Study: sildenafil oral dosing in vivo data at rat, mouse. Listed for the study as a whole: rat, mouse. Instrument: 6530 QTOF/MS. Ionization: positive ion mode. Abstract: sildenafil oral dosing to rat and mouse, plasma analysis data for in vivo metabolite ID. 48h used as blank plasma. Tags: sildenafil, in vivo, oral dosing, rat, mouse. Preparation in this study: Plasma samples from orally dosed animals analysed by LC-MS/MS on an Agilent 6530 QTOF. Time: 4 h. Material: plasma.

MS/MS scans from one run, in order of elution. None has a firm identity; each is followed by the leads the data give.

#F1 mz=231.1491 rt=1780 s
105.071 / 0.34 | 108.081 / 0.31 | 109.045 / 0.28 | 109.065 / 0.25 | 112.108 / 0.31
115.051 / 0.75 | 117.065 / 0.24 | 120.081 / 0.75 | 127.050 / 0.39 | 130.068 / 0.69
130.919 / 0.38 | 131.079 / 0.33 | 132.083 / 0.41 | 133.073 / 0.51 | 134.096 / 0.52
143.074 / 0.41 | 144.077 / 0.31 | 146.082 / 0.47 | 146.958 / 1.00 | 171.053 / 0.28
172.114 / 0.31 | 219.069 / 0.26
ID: Ion formula probably C14H19N2O+. Some main peaks are unassigned, so the spectrum may be mixed.

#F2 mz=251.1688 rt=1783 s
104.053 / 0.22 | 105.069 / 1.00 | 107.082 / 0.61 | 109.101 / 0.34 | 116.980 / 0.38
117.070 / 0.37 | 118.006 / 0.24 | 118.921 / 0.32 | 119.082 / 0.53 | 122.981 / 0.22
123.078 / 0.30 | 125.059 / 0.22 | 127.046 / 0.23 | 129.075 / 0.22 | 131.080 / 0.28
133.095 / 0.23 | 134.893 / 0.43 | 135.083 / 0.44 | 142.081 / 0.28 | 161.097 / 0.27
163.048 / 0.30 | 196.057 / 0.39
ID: Unassigned.

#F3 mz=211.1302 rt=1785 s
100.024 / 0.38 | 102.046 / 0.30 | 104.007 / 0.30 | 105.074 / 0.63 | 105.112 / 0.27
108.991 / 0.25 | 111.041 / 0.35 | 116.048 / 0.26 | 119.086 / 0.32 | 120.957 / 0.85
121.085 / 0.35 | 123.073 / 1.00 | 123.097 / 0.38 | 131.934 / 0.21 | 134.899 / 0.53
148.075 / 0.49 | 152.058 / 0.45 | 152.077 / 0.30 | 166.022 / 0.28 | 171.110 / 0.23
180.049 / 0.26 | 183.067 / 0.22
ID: Small ions: 121.085 C5H13O3+, 105.112 C3H13N4+.

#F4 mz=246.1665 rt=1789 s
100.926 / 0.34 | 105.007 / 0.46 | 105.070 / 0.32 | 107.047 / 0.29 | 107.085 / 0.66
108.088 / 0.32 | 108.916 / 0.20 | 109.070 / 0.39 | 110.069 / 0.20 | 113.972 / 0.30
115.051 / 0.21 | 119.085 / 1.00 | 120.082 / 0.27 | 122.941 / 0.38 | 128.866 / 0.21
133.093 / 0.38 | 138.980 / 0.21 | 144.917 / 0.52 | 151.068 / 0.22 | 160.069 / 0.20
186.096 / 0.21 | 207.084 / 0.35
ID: No confident match or formula.

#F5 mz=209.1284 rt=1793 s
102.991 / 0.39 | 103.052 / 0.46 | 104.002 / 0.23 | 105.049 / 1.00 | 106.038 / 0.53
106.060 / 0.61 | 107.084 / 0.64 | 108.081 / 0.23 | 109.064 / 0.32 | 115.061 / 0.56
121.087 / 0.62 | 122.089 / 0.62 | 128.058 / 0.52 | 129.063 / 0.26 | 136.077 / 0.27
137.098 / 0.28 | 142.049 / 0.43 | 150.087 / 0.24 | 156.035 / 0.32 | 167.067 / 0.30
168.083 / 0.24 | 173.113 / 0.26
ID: Small ions: 108.081 C7H10N+.

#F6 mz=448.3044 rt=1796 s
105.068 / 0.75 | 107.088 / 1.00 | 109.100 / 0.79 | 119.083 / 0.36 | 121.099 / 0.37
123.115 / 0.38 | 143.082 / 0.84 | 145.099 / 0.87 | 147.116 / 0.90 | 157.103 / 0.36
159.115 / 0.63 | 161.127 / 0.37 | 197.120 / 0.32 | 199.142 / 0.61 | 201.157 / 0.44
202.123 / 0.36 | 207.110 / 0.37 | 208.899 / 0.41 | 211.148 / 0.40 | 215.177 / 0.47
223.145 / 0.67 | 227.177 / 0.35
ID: Ion formula C26H42NO5+; adduct and structure open. Some main peaks are unassigned, so the spectrum may be mixed.

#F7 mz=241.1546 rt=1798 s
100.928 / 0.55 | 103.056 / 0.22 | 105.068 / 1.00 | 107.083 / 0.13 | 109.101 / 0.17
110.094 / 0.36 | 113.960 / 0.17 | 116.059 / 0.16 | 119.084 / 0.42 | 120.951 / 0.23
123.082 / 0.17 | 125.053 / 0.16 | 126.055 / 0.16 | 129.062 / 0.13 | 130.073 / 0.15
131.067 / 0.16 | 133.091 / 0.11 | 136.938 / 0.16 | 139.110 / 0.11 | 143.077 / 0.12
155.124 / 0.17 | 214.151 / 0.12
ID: Ion formula probably C12H21N2O3+. Some main peaks are unassigned, so the spectrum may be mixed.

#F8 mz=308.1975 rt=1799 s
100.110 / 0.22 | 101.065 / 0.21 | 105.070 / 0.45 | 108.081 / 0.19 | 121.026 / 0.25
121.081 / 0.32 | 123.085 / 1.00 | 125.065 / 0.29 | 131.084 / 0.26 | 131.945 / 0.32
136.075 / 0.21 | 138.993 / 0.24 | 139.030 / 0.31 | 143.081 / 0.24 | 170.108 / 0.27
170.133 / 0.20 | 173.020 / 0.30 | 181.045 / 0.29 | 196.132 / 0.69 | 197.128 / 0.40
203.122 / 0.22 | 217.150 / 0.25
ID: Small ions: 108.081 C7H10N+, 105.070 C8H9+.

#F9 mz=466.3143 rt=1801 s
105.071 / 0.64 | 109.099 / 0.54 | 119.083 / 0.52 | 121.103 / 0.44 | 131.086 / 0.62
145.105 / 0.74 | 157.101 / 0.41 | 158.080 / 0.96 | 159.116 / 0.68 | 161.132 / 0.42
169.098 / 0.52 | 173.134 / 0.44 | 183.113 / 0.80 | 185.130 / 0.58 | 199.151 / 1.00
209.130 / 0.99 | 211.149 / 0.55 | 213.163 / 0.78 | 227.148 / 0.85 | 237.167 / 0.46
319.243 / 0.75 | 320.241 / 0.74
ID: Ion formula probably C26H44NO6+. Some main peaks are unassigned, so the spectrum may be mixed.

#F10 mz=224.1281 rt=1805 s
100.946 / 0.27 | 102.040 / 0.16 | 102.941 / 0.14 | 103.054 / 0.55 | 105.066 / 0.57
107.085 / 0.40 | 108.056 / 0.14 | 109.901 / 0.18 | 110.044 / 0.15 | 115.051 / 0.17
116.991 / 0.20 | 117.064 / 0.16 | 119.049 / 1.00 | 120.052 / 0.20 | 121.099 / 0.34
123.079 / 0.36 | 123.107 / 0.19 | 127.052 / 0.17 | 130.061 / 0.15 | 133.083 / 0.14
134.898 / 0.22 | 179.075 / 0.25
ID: Ion formula C12H18NO3+; adduct and structure open. Some main peaks are unassigned, so the spectrum may be mixed.

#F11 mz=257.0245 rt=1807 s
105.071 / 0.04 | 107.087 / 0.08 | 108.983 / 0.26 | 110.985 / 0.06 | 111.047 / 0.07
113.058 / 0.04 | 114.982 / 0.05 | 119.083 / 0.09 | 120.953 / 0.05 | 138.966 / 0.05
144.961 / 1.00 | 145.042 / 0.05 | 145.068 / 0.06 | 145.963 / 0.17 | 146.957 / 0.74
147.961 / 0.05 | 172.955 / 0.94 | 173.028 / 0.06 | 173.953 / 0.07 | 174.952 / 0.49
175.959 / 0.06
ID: Reads as inorganic or metal-containing ion.

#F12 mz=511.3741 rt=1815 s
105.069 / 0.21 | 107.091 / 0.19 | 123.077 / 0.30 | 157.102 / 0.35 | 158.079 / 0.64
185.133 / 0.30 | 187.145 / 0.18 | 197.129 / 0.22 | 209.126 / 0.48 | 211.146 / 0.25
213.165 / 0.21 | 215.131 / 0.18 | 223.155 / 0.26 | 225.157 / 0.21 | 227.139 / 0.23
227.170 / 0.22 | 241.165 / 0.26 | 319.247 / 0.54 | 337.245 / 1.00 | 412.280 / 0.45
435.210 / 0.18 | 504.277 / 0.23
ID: Ion formula probably C28H51N2O6+.
Chance of each structure for C28H47NO6 [M+NH4]+: CCOC(=O)CNC(=O)CCC(C)C1CCC2C3C(O)CC4CC(O)CCC4(C)C3CC(O)C12C, p=0.37; not listed, p=0.63
Fragment ions: 105.069 C8H9+; 157.102 C12H13+; 185.133 C14H17+; 187.145 C9H19N2O2+; 197.129 C10H17N2O2+; 213.165 C16H21+; 215.131 C14H17NO+•; 223.155 C10H23O5+; 227.139 C11H19N2O3+; 319.247 C17H35O5+; 412.280 C23H40O6+•

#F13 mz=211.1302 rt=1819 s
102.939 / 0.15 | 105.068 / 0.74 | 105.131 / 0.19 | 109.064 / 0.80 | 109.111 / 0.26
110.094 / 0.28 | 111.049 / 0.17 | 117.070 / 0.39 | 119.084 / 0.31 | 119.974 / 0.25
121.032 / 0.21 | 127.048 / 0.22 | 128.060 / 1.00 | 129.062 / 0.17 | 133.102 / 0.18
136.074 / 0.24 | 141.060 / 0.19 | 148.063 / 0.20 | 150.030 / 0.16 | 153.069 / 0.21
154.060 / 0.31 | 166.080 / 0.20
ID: Not annotated.

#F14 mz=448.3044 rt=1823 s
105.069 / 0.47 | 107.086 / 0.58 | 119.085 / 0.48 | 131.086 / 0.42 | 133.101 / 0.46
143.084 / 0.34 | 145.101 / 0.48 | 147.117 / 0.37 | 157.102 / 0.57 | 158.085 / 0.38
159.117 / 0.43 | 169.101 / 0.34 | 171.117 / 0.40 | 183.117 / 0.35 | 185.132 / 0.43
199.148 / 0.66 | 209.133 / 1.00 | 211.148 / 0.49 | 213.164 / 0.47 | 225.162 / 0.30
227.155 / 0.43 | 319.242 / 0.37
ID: Tentatively glycocholic acid, CC(CCC(=O)NCC(=O)O)C1CCC2C3C(O)CC4CC(O)CCC4(C)C3CC(O)C12C or a related isomer (C26H43NO6, [M+H-H2O]+).
Chance of each structure for C26H43NO6 [M+H-H2O]+: glycocholic acid, CC(CCC(=O)NCC(=O)O)C1CCC2C3C(O)CC4CC(O)CCC4(C)C3CC(O)C12C, p=0.16; CC(CCC(=O)NCC(=O)O)C1CCC2C3(O)CCC4CC(O)CCC4(C)C3CC(O)C12C, p=0.04; not listed, p=0.80
Fragment ions: 105.069 C8H9+; 107.086 C8H11+; 119.085 C9H11+; 131.086 C10H11+; 133.101 C10H13+; 143.084 C11H11+; 145.101 C11H13+; 147.117 C11H15+; 157.102 C12H13+; 159.117 C12H15+; 169.101 C13H13+; 171.117 C13H15+; 183.117 C14H15+; 185.132 C14H17+; 199.148 C15H19+; 209.133 C16H17+; 211.148 C16H19+; 213.164 C16H21+; 225.162 C17H21+; 319.242 C24H31+

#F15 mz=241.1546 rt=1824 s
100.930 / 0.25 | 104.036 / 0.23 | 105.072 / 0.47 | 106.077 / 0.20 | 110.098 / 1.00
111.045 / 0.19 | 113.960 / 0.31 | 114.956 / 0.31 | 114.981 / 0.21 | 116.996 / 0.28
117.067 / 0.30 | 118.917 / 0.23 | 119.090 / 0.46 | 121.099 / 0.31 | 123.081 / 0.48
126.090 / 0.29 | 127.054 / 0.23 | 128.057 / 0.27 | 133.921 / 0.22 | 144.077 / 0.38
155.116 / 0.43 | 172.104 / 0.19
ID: Ion formula probably C12H21N2O3+. A better scan would help confirm this. Some main peaks are unassigned, so the spectrum may be mixed.

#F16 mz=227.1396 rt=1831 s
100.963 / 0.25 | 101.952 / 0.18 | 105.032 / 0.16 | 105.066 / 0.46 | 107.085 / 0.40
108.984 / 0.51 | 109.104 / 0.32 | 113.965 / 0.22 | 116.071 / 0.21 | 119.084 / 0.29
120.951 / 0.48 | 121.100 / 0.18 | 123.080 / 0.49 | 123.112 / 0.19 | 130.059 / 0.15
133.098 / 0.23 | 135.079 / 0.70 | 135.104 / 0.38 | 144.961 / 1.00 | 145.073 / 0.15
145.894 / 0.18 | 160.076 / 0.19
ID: Small ions: 116.071 C5H10NO2+.

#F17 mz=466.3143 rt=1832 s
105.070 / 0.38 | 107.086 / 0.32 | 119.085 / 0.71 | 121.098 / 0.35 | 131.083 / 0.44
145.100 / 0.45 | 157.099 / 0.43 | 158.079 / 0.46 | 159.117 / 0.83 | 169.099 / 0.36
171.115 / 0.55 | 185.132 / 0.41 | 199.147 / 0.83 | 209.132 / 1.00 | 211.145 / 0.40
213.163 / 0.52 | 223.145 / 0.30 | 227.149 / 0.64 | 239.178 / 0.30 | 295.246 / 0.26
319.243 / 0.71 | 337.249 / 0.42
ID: Ion formula C26H44NO6+; adduct and structure open.

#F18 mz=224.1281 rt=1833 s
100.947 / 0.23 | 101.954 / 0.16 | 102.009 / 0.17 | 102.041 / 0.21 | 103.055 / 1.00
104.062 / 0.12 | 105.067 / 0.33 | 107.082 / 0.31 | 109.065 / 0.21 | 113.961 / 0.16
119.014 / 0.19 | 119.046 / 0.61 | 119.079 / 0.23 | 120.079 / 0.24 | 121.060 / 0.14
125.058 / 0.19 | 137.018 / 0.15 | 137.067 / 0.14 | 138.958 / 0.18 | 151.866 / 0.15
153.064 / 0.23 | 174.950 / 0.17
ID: Ion formula probably C12H18NO3+. Some main peaks are unassigned, so the spectrum may be mixed.

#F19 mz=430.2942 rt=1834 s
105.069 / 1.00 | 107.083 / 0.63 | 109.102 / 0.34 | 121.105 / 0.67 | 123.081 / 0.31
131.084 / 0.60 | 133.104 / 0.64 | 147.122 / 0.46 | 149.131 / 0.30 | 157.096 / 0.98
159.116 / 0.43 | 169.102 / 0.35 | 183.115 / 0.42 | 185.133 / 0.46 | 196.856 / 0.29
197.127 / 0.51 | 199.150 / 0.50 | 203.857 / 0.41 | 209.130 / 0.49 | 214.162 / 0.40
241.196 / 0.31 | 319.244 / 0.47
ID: Ion formula probably C26H40NO4+. Some main peaks are unassigned, so the spectrum may be mixed.

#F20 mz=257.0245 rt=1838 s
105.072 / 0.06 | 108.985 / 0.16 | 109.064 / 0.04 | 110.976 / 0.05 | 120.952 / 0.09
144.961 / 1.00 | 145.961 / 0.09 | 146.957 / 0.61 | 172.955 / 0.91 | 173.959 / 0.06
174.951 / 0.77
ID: Reads as inorganic or metal-containing ion.

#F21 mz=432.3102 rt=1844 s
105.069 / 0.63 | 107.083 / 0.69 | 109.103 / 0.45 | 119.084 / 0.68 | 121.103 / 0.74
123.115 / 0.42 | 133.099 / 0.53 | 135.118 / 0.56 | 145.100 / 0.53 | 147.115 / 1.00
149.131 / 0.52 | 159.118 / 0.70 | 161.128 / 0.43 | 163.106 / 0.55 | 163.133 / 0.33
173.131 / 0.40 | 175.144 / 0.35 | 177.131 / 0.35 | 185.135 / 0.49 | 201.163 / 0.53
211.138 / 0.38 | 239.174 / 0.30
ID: Ion formula probably C26H42NO4+. A better scan would help confirm this. Some main peaks are unassigned, so the spectrum may be mixed.

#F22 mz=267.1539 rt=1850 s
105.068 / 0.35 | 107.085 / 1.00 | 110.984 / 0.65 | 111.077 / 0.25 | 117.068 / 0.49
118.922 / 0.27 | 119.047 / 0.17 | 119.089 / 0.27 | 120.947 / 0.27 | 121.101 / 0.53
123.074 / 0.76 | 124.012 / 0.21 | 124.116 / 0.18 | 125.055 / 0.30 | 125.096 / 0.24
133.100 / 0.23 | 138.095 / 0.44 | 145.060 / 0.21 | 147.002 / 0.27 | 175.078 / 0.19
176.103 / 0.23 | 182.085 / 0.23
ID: Small ions: 121.101 C9H13+, 107.085 C8H11+.
